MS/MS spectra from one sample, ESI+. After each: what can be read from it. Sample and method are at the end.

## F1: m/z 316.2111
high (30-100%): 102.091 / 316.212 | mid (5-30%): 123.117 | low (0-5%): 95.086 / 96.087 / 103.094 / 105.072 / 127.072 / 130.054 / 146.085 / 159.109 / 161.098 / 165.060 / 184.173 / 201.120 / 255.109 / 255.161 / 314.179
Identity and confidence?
Ion C16H30NO5+, likely [M+H]+ of C16H29NO5; structure open. tR 2.2 min.
Assigned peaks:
  m/z 102.091 C5H12NO+
  m/z 123.117 C9H15+
  m/z 316.212 C16H30NO5+ precursor

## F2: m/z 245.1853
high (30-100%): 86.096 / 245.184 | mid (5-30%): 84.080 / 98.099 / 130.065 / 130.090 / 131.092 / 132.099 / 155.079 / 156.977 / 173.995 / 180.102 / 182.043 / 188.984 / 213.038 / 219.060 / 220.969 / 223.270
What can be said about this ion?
Best ion formula, uncertain: C12H25N2O3+. tR 2.2 min.

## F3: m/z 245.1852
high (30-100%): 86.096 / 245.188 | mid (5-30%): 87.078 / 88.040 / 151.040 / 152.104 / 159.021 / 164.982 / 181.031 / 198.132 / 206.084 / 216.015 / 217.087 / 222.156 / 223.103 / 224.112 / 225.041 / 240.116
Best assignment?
Ion C12H25N2O3+, likely [M+H]+ of C12H24N2O3; structure open. Class: Carboxylic acids and derivatives. tR 2.2 min.
Ranked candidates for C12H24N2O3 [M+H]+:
  9% Leucylleucine, CC(C)CC(N)C(=O)NC(CC(C)C)C(=O)O
  5% H-Leu-Ile-OH, CCC(C)C(NC(=O)C(N)CC(C)C)C(=O)O
  86% not listed
Assigned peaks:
  m/z 86.096 C5H12N+

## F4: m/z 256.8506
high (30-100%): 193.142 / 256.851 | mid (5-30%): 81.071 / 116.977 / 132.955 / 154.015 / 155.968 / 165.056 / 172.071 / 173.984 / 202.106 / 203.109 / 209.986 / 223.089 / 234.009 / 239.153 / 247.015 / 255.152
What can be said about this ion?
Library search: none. No confident formula. tR 2.3 min.

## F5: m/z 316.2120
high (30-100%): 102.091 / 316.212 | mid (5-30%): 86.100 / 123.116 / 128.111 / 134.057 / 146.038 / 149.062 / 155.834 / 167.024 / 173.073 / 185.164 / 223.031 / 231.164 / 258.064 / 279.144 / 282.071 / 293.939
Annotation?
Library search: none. No confident formula. Small ions: 123.116 C9H15+, 102.091 C5H12NO+. tR 2.1 min.

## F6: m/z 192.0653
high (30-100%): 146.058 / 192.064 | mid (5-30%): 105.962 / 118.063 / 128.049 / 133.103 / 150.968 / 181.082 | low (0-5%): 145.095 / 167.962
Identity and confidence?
The ion is C10H10NO3+. This scan alone may not settle the call. tR 2.3 min.

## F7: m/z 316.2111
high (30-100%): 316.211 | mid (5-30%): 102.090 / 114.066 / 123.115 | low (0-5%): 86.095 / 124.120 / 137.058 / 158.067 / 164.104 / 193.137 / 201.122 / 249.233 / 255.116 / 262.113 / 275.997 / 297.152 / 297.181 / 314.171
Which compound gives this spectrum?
Best ion formula, uncertain: C16H30NO5+. tR 2.2 min.

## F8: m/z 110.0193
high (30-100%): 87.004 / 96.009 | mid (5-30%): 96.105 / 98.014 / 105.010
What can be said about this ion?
Reads as magnesium adduct ion (MgC2H4N3O+). This scan alone may not settle the call. tR 2.3 min.

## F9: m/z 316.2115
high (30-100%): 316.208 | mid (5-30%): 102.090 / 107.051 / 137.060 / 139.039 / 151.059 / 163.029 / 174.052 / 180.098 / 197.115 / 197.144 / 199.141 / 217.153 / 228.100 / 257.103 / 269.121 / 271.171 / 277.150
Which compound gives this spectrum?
Best ion formula, uncertain: C16H30NO5+. This scan alone may not settle the call. tR 2.1 min.

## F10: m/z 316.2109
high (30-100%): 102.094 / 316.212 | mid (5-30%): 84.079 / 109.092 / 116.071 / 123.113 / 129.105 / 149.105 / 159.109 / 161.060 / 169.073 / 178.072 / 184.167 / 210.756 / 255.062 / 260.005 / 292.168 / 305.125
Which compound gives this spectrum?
Best ion formula, uncertain: C16H30NO5+. This scan alone may not settle the call. tR 2.2 min.

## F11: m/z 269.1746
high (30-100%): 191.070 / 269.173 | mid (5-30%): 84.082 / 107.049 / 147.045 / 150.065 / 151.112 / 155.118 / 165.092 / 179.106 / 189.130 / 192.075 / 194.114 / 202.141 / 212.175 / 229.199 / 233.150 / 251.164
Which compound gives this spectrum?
The ion is C15H25O4+. This scan alone may not settle the call. Much of the strong signal is not assigned to this ion. tR 2.3 min.

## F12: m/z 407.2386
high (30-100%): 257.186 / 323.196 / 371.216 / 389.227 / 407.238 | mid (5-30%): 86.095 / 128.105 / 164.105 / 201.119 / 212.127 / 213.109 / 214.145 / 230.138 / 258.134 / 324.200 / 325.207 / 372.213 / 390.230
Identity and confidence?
Best ion formula, uncertain: C18H35N2O8+. This scan alone may not settle the call. tR 2.2 min.

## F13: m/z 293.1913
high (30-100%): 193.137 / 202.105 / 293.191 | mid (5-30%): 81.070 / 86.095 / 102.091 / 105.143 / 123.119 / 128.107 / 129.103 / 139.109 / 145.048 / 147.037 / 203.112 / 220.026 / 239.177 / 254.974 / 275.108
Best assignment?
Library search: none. No confident formula. Small ions: 81.070 C6H9+. tR 2.2 min.

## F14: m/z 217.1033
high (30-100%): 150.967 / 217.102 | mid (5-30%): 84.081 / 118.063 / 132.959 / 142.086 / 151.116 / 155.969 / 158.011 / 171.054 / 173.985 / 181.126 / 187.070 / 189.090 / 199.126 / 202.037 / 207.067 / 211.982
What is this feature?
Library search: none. No confident formula. Mass differences fit HCl to 181.126. tR 2.2 min.

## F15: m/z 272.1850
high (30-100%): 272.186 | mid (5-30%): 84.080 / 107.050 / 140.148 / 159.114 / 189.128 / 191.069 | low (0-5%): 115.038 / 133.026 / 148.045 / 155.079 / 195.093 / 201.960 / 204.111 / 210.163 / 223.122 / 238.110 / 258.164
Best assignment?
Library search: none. No confident formula. Small ions: 84.080 C5H10N+. tR 2.3 min.

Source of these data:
Organism: Mus musculus
Mass spectrometer: maXis
Preparation in this study: Tissue and fecal extracts in solvent, with extraction solvent blanks, pooled QC and dilution series; LC-MS on a maXis QTOF.
Title: CalTech murine model autism study
Accession: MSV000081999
